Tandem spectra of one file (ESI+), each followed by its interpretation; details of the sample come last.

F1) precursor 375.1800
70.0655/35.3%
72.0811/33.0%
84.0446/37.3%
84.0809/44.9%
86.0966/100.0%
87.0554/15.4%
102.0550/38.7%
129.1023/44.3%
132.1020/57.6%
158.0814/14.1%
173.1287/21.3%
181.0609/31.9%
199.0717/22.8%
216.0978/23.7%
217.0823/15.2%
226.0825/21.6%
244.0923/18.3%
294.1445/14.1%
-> Small ions: 158.0814 C7H12NO3+, 102.0550 C4H8NO2+, 87.0554 C3H7N2O+, 86.0966 C5H12N+, 84.0809 C5H10N+, 84.0446 C4H6NO+, 72.0811 C4H10N+, 70.0655 C4H8N+. Commonly read as 86.0966 (leucine or isoleucine immonium), 84.0809 (lysine or pipecolate immonium), 84.0446 (glutamate or glutamine fragment), though other structures fit. Elutes at 1.0 min.

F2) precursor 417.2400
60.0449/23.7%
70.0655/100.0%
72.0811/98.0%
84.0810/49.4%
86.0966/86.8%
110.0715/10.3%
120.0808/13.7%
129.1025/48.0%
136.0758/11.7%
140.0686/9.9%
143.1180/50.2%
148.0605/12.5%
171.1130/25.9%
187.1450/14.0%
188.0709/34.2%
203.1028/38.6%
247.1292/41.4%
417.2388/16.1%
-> Small ions: 129.1025 C6H13N2O+, 120.0808 C8H10N+, 86.0966 C5H12N+, 84.0810 C5H10N+, 72.0811 C4H10N+, 70.0655 C4H8N+, 60.0449 C2H6NO+. Commonly read as 86.0966 (leucine or isoleucine immonium), 84.0810 (lysine or pipecolate immonium), 70.0655 (proline immonium), though other structures fit. Elutes at 1.2 min.

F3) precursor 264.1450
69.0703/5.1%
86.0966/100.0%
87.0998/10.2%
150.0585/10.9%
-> Ion formula probably C11H22NO6+. A better scan would help confirm this. (p = 0.75). Elutes at 0.8 min.
Peaks:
  69.0703 C5H9+ loss of C6H13NO6
  86.0966 C5H12N+ loss of C6H10O6

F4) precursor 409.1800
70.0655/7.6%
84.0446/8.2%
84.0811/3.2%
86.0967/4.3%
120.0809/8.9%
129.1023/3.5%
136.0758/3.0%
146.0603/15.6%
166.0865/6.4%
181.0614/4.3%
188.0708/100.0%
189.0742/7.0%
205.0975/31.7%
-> Small ions: 120.0809 C8H10N+, 84.0446 C4H6NO+, 70.0655 C4H8N+. Elutes at 1.1 min.

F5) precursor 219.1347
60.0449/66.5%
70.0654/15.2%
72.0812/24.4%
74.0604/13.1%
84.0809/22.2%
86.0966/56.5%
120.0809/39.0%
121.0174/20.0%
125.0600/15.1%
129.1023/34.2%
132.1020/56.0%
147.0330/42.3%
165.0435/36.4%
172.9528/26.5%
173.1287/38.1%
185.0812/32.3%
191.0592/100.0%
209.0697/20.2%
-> The ion is C9H19N2O4+. Class: Carboxylic acids and derivatives. (p = 0.95). Elutes at 0.8 min.
Peaks:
  60.0449 C2H6NO+ loss of C7H13NO3
  70.0654 C4H8N+ loss of C5H11NO4
  72.0812 C4H10N+ loss of C5H9NO4
  74.0604 C3H8NO+ loss of C6H11NO3
  84.0809 C5H10N+ loss of C4H9NO4
  86.0966 C5H12N+ loss of C4H7NO4
  120.0809 C8H10N+ loss of CH9NO4
  125.0600 C7H9O2+ loss of C2H10N2O2
  129.1023 C6H13N2O+ loss of C3H6O3
  132.1020 C6H14NO2+ loss of C3H5NO2
  173.1287 C8H17N2O2+ loss of CH2O2

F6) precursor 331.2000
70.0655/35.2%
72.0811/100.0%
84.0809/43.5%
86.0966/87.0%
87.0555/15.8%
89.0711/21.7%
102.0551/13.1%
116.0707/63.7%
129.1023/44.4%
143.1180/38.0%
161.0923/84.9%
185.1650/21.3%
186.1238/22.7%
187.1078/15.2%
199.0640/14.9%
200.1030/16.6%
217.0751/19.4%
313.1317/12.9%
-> C14H27N4O5+; most likely C14H26N4O5 as [M+H]+. No structure assigned. (p = 0.72). Elutes at 0.9 min.
Peaks:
  70.0655 C4H8N+
  72.0811 C4H10N+
  84.0809 C5H10N+
  86.0966 C5H12N+
  87.0555 C3H7N2O+
  89.0711 C3H9N2O+
  102.0551 C4H8NO2+
  116.0707 C5H10NO2+
  129.1023 C6H13N2O+
  143.1180 C7H15N2O+ loss of C7H12N2O4
  161.0923 C6H13N2O3+ loss of C8H14N2O2
  185.1650 C10H21N2O+ loss of C4H6N2O4
  186.1238 C8H16N3O2+ loss of C6H11NO3
  187.1078 C8H15N2O3+ loss of C6H12N2O2
  200.1030 C8H14N3O3+ loss of C6H13NO2

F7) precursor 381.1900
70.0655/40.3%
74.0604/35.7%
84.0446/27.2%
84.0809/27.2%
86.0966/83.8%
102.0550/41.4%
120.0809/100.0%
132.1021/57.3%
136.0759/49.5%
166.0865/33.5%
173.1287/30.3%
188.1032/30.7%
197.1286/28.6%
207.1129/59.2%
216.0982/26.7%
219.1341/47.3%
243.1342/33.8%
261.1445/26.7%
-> Small ions: 120.0809 C8H10N+, 102.0550 C4H8NO2+, 86.0966 C5H12N+, 84.0809 C5H10N+, 84.0446 C4H6NO+, 74.0604 C3H8NO+, 70.0655 C4H8N+. Commonly read as 120.0809 (phenylalanine immonium), 86.0966 (leucine or isoleucine immonium), 84.0809 (lysine or pipecolate immonium), though other structures fit. Elutes at 1.0 min.

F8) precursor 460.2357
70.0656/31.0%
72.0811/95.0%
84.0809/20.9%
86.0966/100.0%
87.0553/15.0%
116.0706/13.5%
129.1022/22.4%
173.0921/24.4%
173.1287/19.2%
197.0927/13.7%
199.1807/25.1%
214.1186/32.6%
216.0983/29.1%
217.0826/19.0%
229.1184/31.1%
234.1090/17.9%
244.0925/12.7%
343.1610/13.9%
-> Small ions: 173.0921 C7H13N2O3+, 116.0706 C5H10NO2+, 87.0553 C3H7N2O+, 86.0966 C5H12N+, 84.0809 C5H10N+, 72.0811 C4H10N+, 70.0656 C4H8N+. Commonly read as 86.0966 (leucine or isoleucine immonium), 84.0809 (lysine or pipecolate immonium), 70.0656 (proline immonium), though other structures fit. Elutes at 0.9 min.

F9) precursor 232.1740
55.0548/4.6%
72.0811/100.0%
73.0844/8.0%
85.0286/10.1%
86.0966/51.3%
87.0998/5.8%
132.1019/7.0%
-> [M+H]+ of C11H22N2O3; a weak lead is ValylIsoleucine, CCC(C)C(NC(=O)C(N)C(C)C)C(=O)O or something close to it. Class: Carboxylic acids and derivatives. What was isolated is the M+1 isotope of that ion. (p = 0.51). Elutes at 0.9 min.

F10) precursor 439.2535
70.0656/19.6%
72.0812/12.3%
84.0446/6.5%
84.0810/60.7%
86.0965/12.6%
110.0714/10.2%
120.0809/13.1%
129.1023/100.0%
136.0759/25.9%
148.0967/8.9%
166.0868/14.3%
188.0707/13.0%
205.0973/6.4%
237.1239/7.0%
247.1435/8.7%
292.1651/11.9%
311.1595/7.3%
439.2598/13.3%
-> Ion formula probably C21H35N4O6+. This spectrum alone may not be enough to confirm it. (p = 0.60). Elutes at 1.0 min.
Peaks:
  70.0656 C4H8N+
  72.0812 C4H10N+
  84.0446 C4H6NO+
  84.0810 C5H10N+
  86.0965 C5H12N+
  110.0714 C5H8N3+
  120.0809 C8H10N+
  129.1023 C6H13N2O+
  136.0759 C8H10NO+
  148.0967 C6H14NO3+
  166.0868 C9H12NO2+
  188.0707 C11H10NO2+
  205.0973 C11H13N2O2+
  237.1239 C12H17N2O3+
  247.1435 C14H19N2O2+ loss of C7H16N2O4
  292.1651 C15H22N3O3+ loss of C6H13NO3
  311.1595 C15H23N2O5+ loss of C6H12N2O
  439.2598 precursor

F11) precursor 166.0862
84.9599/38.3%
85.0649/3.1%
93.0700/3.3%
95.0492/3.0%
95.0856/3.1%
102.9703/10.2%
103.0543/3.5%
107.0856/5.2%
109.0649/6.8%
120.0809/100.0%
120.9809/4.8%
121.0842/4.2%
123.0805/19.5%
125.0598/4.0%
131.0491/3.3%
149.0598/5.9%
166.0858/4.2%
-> Likely Phenylalanine, NC(Cc1ccccc1)C(=O)O (C9H11NO2, [M+H]+). (p = 0.80). Elutes at 1.0 min.
Possible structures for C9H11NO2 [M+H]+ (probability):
  0.80 Phenylalanine, NC(Cc1ccccc1)C(=O)O
  0.20 something else
Peaks:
  107.0856 C8H11+ loss of CHNO2
  109.0649 C7H9O+ loss of C2H3NO
  120.0809 C8H10N+ phenylalanine immonium
  149.0598 C9H9O2+ loss of NH3
  166.0858 precursor

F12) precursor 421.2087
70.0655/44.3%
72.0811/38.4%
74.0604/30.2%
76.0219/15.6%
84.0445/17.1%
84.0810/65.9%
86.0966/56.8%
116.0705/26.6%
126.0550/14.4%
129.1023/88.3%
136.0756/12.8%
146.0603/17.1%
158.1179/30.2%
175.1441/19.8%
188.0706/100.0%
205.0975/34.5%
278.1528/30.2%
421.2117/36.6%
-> C17H33N4O6S+; most likely C17H32N4O6S as [M+H]+. No structure assigned. A better scan would help confirm this. (p = 0.73). Elutes at 0.8 min.
Peaks:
  70.0655 C4H8N+
  72.0811 C4H10N+
  74.0604 C3H8NO+
  76.0219 C2H6NS+
  84.0445 C4H6NO+
  84.0810 C5H10N+
  86.0966 C5H12N+
  116.0705 C5H10NO2+
  126.0550 C6H8NO2+
  129.1023 C6H13N2O+
  136.0756 C8H10NO+
  146.0603 C9H8NO+
  158.1179 C8H16NO2+
  175.1441 C8H19N2O2+
  188.0706 C11H10NO2+
  205.0975 C11H13N2O2+
  278.1528 C11H24N3O3S+ loss of C6H9NO3
  421.2117 precursor

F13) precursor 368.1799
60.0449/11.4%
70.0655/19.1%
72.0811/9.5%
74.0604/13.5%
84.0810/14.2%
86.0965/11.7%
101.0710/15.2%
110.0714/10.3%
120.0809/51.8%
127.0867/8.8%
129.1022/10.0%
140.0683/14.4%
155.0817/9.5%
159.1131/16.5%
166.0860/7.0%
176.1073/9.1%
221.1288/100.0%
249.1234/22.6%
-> [M+H]+ of C17H25N3O6; a weak lead is Thr-Phe-Thr, CC(O)C(N)C(=O)NC(Cc1ccccc1)C(=O)NC(C(=O)O)C(C)O or something close to it. Class: Polypeptides. (p = 0.61). Elutes at 1.1 min.
Possible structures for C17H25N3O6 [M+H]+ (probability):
  0.61 Thr-Phe-Thr, CC(O)C(N)C(=O)NC(Cc1ccccc1)C(=O)NC(C(=O)O)C(C)O
  0.39 something else
Peaks:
  60.0449 C2H6NO+
  70.0655 C4H8N+
  72.0811 C4H10N+
  74.0604 C3H8NO+
  84.0810 C5H10N+
  86.0965 C5H12N+
  101.0710 C4H9N2O+
  110.0714 C5H8N3+
  120.0809 C8H10N+
  127.0867 C6H11N2O+
  129.1022 C6H13N2O+
  155.0817 C7H11N2O2+
  159.1131 C7H15N2O2+
  166.0860 C9H12NO2+
  176.1073 C11H14NO+ loss of C6H12N2O5
  221.1288 C12H17N2O2+ loss of C5H9NO4
  249.1234 C13H17N2O3+ loss of C4H9NO3

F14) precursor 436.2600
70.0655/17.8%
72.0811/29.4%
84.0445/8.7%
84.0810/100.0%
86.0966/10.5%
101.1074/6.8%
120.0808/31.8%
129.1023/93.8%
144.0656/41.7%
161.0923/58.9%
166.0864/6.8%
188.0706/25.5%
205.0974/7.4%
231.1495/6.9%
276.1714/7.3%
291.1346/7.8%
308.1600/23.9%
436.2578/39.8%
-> Formula candidates: C26H34N3O3+, score 0.79. Top candidate: [M+H]+ of C26H33N3O3. Under C26H34N3O3+: main product ions: 276.1714 C15H22N3O2+, 231.1495 C14H19N2O+, 205.0974 C11H13N2O2+, 188.0706 C11H10NO2+, 166.0864 C9H12NO2+, 161.0923 C6H13N2O3+, 144.0656 C6H10NO3+, 129.1023 C6H13N2O+, 120.0808 C8H10N+, 101.1074 C5H13N2+, 86.0966 C5H12N+, 84.0810 C5H10N+, 84.0445 C4H6NO+, 72.0811 C4H10N+, 70.0655 C4H8N+. Elutes at 1.0 min.

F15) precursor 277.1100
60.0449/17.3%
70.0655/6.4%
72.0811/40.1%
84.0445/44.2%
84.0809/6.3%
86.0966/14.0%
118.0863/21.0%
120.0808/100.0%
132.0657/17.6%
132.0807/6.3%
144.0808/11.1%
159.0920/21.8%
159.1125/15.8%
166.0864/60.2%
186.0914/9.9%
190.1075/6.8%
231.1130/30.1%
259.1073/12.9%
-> Small ions: 159.0920 C10H11N2+, 144.0808 C10H10N+, 132.0807 C9H10N+, 120.0808 C8H10N+, 86.0966 C5H12N+, 84.0809 C5H10N+, 84.0445 C4H6NO+, 72.0811 C4H10N+, 70.0655 C4H8N+, 60.0449 C2H6NO+. Commonly read as 159.0920 (tryptophan immonium), 120.0808 (phenylalanine immonium), 84.0445 (glutamate or glutamine fragment), though other structures fit. Elutes at 0.9 min.

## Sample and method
Species: Homo sapiens
Instrument: Q Exactive
Method: C18 positive ESI, Q Exactive
Clinical group: healthy
Material: vagina
Extract: ethanol-water (9:1)
Study: Amerindians UrbanizationGradient
Keywords: feces, urine, skin, urban
